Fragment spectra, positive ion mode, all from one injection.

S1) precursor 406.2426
189.1124	100	C9H17O4+
173.1175	54	C9H17O3+
125.0964	39	C8H13O+
155.1068	37	C9H15O2+
171.1017	25	C9H15O3+
97.1018	22	C7H13+
109.1016	22	C8H13+
107.0860	7	C8H11+
83.0862	6	C6H11+
335.2129	6
153.0913	6	C9H13O2+
325.2005	5	C18H29O5+ (CH7NO3 lost)
227.1281	4	C12H19O4+
362.2306	4
81.0706	4	C6H9+
343.2116	4	C18H31O6+ (CH5NO2 lost)
135.0807	4
353.2258	4
95.0860	3
143.1068	3
93.0704	3
137.0963	3
119.0859	3
371.2059	3
201.1125	2
111.0808	2
113.0601	2
79.0549	2
C19H36NO8+; most likely C19H32O8 as [M+NH4]+. No structure assigned. A better scan would help confirm this. Estimated probability 0.89. Retention time: 6.9 min.
Possible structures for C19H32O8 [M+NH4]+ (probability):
9-(8-carboxyoctanoyloxymethoxy)-9-oxononanoic acid, O=C(O)CCCCCCCC(=O)OCOC(=O)CCCCCCCC(=O)O, p=0.16
O=C(O)CCCCCCCC(=O)OC(CCCCCCCC(=O)O)C(=O)O (in silico), p=0.03
other, p=0.81

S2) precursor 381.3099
363.3010	100	C22H39N2O2+ (H2O lost)
381.3119	78	C22H41N2O3+ (precursor)
346.2744	48	C22H36NO2+ (H2O + NH3 lost)
126.0917	32	C7H12NO+
318.2794	11	C21H36NO+ (CH5NO2 lost)
95.0861	11	C7H11+
110.0970	10	C7H12N+
81.0706	10	C6H9+
317.2952	9	C21H37N2+ (CH2O2 + H2O lost)
253.1051	9
143.1182	8	C7H15N2O+
109.1017	8	C8H13+
133.1014	6	C10H13+
363.2159	6
121.1017	5	C9H13+
93.0704	5	C7H9+
159.1172	5	C12H15+
105.0703	5	C8H9+
107.0861	5	C8H11+
119.0860	5	C9H11+
131.0857	5	C10H11+
98.0606	4	C5H8NO+
135.1171	4	C10H15+
147.1170	4	C11H15+
145.1013	4	C11H13+
257.1905	4
161.1331	4	C12H17+
229.1953	4
Ion formula probably C22H41N2O3+. A better scan would help confirm this. Estimated probability 0.79. Retention time: 7.4 min.

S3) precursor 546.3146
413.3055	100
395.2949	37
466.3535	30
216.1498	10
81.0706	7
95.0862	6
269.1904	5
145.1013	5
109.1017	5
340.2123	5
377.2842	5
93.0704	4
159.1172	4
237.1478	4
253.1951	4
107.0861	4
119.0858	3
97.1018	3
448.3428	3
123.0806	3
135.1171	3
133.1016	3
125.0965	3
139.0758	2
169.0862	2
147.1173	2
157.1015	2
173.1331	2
Ion formula probably C24H44N5O9+. This spectrum alone may not be enough to confirm it. Retention time: 7.4 min.

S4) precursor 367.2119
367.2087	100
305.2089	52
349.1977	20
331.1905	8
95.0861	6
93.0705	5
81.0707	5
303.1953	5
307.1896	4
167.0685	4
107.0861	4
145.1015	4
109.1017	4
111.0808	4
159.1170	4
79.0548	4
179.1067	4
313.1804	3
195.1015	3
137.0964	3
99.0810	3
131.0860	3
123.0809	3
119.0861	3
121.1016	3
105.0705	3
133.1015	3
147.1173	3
Mass differences fit 2 H2O to 331.1905. By mass alone: 159.1170 C12H15+, 145.1015 C11H13+, 137.0964 C9H13O+, 131.0860 C10H11+, 123.0809 C8H11O+, 121.1016 C9H13+, 119.0861 C9H11+, 111.0808 C7H11O+, 109.1017 C8H13+, 107.0861 C8H11+, 105.0705 C8H9+, 99.0810 C6H11O+, 95.0861 C7H11+, 93.0705 C7H9+, 81.0707 C6H9+, 79.0548 C6H7+. Retention time: 6.9 min.

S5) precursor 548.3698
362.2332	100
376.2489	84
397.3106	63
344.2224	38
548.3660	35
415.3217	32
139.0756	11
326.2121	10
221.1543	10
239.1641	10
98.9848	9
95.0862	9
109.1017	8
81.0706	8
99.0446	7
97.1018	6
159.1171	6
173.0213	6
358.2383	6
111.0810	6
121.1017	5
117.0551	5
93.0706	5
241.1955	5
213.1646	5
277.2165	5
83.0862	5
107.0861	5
By mass alone: 159.1171 C12H15+, 121.1017 C9H13+, 117.0551 C5H9O3+, 111.0810 C7H11O+, 109.1017 C8H13+, 99.0446 C5H7O2+, 97.1018 C7H13+, 95.0862 C7H11+, 81.0706 C6H9+. Formula candidates: C30H50N3O6+ (93% of fragment height). Retention time: 7.5 min.

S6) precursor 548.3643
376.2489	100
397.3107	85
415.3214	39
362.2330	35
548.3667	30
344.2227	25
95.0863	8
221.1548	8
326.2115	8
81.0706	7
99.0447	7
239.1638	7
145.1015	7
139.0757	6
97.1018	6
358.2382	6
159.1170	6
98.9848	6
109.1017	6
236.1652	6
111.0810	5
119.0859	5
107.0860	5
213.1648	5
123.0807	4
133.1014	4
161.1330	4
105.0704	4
Ion formula probably C24H54NO12+. This spectrum alone may not be enough to confirm it. Retention time: 7.5 min.

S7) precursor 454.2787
319.2248	100	C18H32NaO3+
454.2812	72	C23H37N5NaO3+ (precursor)
395.2439	38
422.2532	17	C22H33N5NaO2+ (CH4O lost)
81.0707	11	C6H9+
413.2691	11
142.0271	10	C7H5NNaO+
95.0860	9	C7H11+
93.0707	8	C7H9+
160.1331	7	C8H18NO2+
107.0859	7	C8H11+
109.1020	6	C8H13+
119.0861	6	C9H11+
133.1018	6	C10H13+
79.0551	6	C6H7+
151.1122	5	C10H15O+
158.0443	5	C5H5N5Na+
135.1175	5	C10H15+
121.1021	5	C9H13+
436.2641	5
105.0705	4	C8H9+
139.1124	4	C9H15O+
159.1178	4	C12H15+
333.2057	4	C19H26N4Na+
149.0967	4	C10H13O+
99.0814	4	C6H11O+
355.2640	4
86.0973	4	C5H12N+
Ion formula probably C23H37N5NaO3+. Another ion of the same compound would help confirm this. Estimated probability 0.72. Retention time: 7.5 min.

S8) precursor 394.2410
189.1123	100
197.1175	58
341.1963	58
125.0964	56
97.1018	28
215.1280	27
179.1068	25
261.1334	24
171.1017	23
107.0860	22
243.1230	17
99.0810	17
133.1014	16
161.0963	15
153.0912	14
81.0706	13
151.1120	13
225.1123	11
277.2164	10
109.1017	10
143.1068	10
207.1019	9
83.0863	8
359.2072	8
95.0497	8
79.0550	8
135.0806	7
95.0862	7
By mass alone: 133.1014 C10H13+, 125.0964 C8H13O+, 109.1017 C8H13+, 107.0860 C8H11+, 99.0810 C6H11O+, 97.1018 C7H13+, 95.0862 C7H11+, 95.0497 C6H7O+, 83.0863 C6H11+, 81.0706 C6H9+, 79.0550 C6H7+. Retention time: 6.9 min.

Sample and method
Source: Mus musculus
Instrument: Q Exactive
Preparation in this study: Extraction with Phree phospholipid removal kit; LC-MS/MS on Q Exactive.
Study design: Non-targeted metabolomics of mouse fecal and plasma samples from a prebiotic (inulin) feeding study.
Treatment: inulin prebiotic
Material: feces
Extract: Phree phospholipid removal kit
Title: Plasma and Fecal Samples
Accession: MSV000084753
